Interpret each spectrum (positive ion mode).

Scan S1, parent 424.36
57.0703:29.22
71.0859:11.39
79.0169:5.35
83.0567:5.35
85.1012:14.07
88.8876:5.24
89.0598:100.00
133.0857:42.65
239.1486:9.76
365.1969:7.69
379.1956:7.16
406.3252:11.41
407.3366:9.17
Not annotated. It comes off at 2.6 min.

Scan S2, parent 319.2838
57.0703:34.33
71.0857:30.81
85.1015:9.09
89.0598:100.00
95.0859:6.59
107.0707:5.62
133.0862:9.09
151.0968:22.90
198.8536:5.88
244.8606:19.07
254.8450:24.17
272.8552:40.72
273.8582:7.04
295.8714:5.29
No annotation. It comes off at 2.6 min.

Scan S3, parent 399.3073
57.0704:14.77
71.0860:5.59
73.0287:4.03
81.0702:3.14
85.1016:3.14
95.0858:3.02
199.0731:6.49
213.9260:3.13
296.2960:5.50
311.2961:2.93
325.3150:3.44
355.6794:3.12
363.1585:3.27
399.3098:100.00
Unknown. It comes off at 2.6 min.

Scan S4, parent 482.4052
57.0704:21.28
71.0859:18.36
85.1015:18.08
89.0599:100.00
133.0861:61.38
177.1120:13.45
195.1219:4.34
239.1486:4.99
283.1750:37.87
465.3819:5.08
Unassigned. It comes off at 2.6 min.

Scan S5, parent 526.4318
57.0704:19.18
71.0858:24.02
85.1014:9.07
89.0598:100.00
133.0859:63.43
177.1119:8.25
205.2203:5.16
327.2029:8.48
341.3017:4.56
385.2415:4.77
Unassigned. It comes off at 2.6 min.

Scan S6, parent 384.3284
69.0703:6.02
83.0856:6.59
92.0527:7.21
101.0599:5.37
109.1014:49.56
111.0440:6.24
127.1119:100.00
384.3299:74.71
Unknown. It comes off at 2.6 min.

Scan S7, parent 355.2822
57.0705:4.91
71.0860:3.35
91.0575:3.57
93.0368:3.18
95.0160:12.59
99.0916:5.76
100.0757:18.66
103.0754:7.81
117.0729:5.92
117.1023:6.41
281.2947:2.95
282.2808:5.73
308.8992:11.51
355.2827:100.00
No confident match or formula. It comes off at 2.6 min.

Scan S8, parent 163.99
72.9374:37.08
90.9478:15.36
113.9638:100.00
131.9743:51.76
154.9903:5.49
Reads as inorganic or metal-containing ion. Estimated probability 0.80. It comes off at 2.6 min.

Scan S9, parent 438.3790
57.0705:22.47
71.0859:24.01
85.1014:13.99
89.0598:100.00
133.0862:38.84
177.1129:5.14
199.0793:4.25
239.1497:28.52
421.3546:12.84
No annotation. It comes off at 2.6 min.

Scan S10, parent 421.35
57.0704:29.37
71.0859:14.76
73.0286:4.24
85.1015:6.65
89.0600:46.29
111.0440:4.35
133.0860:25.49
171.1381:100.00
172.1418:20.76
Unknown. It comes off at 2.6 min.

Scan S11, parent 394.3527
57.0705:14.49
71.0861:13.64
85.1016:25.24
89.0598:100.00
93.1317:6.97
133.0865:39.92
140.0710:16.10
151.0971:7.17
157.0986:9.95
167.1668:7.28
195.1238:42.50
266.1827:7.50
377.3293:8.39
No confident match or formula. It comes off at 2.6 min.

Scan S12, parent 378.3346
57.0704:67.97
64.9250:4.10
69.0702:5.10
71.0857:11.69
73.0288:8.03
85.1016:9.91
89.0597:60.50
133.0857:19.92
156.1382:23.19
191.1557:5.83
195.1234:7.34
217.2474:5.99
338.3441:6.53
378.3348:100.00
No annotation. It comes off at 2.7 min.

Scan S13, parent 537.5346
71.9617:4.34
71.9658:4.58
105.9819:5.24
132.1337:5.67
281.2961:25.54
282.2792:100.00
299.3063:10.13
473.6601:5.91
No annotation. It comes off at 2.7 min.

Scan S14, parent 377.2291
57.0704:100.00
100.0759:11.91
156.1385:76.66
No confident match or formula. It comes off at 2.7 min.

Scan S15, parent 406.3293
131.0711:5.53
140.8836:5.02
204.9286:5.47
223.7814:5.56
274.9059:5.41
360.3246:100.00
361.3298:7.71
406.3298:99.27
Unassigned. It comes off at 2.8 min.

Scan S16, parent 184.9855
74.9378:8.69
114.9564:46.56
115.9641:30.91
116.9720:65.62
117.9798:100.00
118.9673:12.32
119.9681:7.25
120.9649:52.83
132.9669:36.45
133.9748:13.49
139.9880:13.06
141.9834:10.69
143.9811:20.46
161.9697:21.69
Reads as inorganic or metal-containing ion. Estimated probability 0.80. It comes off at 2.9 min.

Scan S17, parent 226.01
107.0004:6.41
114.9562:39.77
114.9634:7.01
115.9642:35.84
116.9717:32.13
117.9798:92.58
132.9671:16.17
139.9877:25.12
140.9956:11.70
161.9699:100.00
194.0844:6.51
Reads as inorganic or metal-containing ion. Estimated probability 0.80. It comes off at 3.0 min.

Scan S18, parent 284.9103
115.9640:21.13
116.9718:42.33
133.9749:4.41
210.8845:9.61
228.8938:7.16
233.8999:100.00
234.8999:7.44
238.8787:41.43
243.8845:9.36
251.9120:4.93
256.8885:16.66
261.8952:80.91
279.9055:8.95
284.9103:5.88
Reads as inorganic or metal-containing ion. Estimated probability 0.80. It comes off at 3.0 min.

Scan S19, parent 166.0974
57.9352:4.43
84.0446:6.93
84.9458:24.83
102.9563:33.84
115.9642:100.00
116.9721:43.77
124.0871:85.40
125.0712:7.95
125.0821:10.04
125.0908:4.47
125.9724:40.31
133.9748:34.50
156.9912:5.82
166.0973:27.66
No annotation. It comes off at 3.0 min.

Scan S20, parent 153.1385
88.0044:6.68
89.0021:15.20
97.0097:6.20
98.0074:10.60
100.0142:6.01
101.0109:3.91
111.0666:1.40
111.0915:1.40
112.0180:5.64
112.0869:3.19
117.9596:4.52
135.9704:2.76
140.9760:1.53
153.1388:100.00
No confident match or formula. It comes off at 3.4 min.

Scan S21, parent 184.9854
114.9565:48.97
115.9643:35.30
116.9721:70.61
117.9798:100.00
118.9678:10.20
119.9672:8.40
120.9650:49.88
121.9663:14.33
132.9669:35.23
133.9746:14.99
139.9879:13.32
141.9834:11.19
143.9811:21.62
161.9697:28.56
Reads as inorganic or metal-containing ion. Estimated probability 0.80. It comes off at 3.4 min.

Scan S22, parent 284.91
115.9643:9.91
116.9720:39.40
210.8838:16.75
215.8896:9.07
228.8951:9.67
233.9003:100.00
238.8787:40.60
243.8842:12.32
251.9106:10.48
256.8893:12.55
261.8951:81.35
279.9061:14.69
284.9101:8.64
Reads as inorganic or metal-containing ion. Estimated probability 0.80. It comes off at 3.5 min.

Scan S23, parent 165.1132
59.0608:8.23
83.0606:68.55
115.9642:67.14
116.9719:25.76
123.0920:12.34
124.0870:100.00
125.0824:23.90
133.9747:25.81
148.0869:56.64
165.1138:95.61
Possibly a dimer of the ion at 83.0606. It comes off at 3.5 min.

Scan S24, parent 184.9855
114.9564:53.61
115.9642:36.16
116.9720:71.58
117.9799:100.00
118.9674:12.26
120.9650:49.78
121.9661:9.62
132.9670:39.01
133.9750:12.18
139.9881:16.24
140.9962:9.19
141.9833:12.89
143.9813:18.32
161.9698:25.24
Reads as inorganic or metal-containing ion. Estimated probability 0.80. It comes off at 3.9 min.

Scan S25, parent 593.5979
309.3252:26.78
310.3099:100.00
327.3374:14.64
Unknown. It comes off at 3.9 min.

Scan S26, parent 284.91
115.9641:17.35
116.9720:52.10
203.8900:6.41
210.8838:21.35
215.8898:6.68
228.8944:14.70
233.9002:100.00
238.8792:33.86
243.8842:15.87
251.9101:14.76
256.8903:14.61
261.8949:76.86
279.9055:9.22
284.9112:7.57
Reads as inorganic or metal-containing ion. Estimated probability 0.80. It comes off at 4.0 min.

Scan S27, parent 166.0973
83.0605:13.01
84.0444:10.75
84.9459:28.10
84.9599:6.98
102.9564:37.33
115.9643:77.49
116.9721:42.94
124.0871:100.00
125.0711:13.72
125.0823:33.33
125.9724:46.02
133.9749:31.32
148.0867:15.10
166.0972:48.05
No annotation. It comes off at 4.1 min.

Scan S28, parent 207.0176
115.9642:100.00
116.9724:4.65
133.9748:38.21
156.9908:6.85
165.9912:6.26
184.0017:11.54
Reads as inorganic or metal-containing ion. A better scan would help confirm this. Estimated probability 0.78. It comes off at 4.1 min.

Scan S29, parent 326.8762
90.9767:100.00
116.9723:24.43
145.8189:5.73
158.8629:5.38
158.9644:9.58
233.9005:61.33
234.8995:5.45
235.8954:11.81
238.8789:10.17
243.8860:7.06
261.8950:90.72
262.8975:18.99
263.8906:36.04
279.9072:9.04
Reads as inorganic or metal-containing ion. Estimated probability 0.80. It comes off at 4.4 min.

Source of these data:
Instrument: Q Exactive
Run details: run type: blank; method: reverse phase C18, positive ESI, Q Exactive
Title: ABX 3D Mouse Plates 1-16
MassIVE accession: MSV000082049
